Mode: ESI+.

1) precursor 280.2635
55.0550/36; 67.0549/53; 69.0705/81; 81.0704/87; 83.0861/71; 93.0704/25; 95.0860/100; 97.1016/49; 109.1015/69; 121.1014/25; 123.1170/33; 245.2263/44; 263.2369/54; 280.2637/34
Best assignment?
Losses from the precursor: NH3 to 263.2369, H2O + NH3 to 245.2263. A weak lead: FA 18:2 amide, C18H33NO, [M+H]+. Retention 638 s.

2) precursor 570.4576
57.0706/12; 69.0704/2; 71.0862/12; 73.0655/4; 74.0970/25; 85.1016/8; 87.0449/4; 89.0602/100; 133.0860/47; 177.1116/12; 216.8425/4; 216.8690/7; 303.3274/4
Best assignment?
Tentative composition C29H64NO9+. Class: Organooxygen compounds. Retention 641 s.

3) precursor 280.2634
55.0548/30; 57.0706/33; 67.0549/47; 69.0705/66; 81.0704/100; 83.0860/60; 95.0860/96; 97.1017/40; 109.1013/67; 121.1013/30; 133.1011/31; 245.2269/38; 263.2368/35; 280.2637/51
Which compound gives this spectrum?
Losses from the precursor: NH3 to 263.2368, H2O + NH3 to 245.2269. A weak lead: FA 18:2 amide, C18H33NO, [M+H]+. Retention 644 s.

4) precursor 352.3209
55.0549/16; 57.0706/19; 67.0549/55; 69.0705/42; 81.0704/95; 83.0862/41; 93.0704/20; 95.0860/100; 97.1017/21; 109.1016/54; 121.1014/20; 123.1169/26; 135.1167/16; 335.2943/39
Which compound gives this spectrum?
Losses from the precursor: NH3 to 335.2943. A weak lead: FA 22:3, C22H38O2, [M+NH4]+. Retention 645 s.

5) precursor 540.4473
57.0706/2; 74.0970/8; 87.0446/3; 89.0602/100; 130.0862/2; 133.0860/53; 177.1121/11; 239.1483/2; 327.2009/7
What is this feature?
[M+NH4]+ of C28H58O8; a weak lead is CCCCCCCCCCCCCCOCCOCCOCCOCCOCCOCCOCCO or something close to it. Class: Organooxygen compounds. Retention 649 s.
Ranked candidates for C28H58O8 [M+NH4]+: CCCCCCCCCCCCCCOCCOCCOCCOCCOCCOCCOCCO 60%; not listed 40%

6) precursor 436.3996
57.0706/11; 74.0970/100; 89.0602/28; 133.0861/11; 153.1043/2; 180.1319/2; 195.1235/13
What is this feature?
Tentative composition C24H54NO5+. Retention 652 s.

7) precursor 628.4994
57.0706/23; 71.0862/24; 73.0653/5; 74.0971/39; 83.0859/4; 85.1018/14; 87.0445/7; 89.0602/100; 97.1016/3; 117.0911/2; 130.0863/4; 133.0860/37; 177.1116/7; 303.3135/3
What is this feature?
Tentative composition C32H70NO10+. Class: Organooxygen compounds. Retention 654 s.

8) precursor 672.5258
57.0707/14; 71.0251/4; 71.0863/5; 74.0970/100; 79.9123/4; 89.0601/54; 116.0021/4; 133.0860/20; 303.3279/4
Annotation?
Tentative composition C34H74NO11+. Class: Organooxygen compounds. Retention 654 s.

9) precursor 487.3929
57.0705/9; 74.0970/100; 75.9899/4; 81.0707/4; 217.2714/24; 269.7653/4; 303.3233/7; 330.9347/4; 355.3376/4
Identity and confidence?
Fragments with one fitting formula: 74.0970 C4H12N+, 57.0705 C4H9+. Tentative formulas, best first: C27H55N2O3S+ (49% of fragment height). Retention 657 s.

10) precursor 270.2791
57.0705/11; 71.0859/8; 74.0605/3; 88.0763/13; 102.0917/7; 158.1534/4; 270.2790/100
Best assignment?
[M+H]+ of C17H35NO; a weak lead is Heptadecanamide, CCCCCCCCCCCCCCCCC(N)=O or something close to it. Retention 660 s.
Ranked candidates for C17H35NO [M+H]+: Heptadecanamide, CCCCCCCCCCCCCCCCC(N)=O 58%; not listed 42%

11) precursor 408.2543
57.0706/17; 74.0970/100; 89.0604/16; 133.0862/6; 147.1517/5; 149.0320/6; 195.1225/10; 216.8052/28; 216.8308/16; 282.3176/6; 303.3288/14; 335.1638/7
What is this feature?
Fragments with one fitting formula: 133.0862 C6H13O3+, 89.0604 C4H9O2+, 74.0970 C4H12N+. Tentative formulas, best first: C26H34NO3+ (35% of fragment height). Retention 662 s.

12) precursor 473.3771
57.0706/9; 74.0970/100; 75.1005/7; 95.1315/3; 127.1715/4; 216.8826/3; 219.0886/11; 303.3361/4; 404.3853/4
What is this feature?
Fragments with one fitting formula: 74.0970 C4H12N+. Tentative formulas, best first: C26H53N2O3S+ (35% of fragment height). Retention 665 s.

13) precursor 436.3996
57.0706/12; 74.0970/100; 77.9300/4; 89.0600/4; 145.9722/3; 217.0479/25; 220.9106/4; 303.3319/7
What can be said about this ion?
The ion is C24H54NO5+. A better scan would help confirm this. Retention 665 s.

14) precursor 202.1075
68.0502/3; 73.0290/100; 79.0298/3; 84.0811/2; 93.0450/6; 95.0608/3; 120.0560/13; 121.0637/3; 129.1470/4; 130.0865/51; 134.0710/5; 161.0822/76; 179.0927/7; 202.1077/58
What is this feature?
The ion is C9H16NO4+. Class: Carboxylic acids and derivatives. A better scan would help confirm this. Retention 674 s.

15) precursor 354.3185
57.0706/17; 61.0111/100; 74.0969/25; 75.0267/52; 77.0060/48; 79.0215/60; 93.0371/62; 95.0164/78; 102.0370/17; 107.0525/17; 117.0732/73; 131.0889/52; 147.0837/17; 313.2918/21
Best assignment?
Fragments with one fitting formula: 74.0969 C4H12N+. Retention 677 s.

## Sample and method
Source given for the study: environmental samples
Instrument: Q Exactive HF
Preparation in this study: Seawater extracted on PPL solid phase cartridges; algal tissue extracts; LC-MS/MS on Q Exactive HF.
Material: seawater dissolved organic matter
Extract: PPL solid phase extraction
Setting: kelp forest site 2
Water position: Mid_water
Data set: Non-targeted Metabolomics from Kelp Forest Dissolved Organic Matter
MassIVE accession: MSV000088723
